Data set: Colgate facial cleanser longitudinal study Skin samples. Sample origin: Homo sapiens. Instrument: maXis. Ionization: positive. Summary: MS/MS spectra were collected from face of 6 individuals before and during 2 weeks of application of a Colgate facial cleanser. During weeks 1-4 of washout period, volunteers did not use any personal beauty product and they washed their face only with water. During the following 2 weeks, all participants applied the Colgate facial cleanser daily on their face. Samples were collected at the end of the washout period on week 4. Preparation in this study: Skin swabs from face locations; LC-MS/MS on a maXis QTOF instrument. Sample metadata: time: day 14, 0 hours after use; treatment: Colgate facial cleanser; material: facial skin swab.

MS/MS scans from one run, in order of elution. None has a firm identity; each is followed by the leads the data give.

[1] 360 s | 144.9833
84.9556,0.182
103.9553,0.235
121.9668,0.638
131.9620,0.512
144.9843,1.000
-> Reads as chromium adduct ion (CrC2H7NO3+). Estimated probability 0.86.

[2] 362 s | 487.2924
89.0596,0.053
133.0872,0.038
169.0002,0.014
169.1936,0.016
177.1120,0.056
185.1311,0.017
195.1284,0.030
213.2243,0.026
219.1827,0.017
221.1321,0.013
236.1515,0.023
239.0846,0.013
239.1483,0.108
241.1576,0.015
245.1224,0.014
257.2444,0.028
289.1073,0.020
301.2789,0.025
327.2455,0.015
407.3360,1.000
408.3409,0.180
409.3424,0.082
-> Tentative composition C30H44ClO3+. This scan alone may not settle the call. Some main peaks are unassigned, so the spectrum may be mixed.

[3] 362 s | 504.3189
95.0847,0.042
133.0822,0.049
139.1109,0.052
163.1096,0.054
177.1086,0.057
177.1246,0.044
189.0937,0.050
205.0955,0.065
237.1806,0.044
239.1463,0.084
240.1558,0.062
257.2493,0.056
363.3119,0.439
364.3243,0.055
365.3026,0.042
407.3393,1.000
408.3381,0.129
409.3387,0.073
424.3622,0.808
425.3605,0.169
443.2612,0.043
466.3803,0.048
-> Tentatively C12-alkyl-5-ethoxy-sulfate, CCCCCCCCCCCCOCCOCCOCCOCCOCCOS(=O)(=O)O or a related isomer (C22H46O9S, [M+NH4]+). Estimated probability 0.58.
Peak assignments: m/z 407.3393 C22H47O6+ (loss of H3NO3S); m/z 363.3119 C20H43O5+; m/z 239.1463 C14H23OS+; m/z 189.0937 C9H17O2S+; m/z 139.1109 C9H15O+; m/z 95.0847 C7H11+
Possible structures for C22H46O9S [M+NH4]+ (probability): C12-alkyl-5-ethoxy-sulfate, CCCCCCCCCCCCOCCOCCOCCOCCOCCOS(=O)(=O)O (0.58); not listed (0.42)
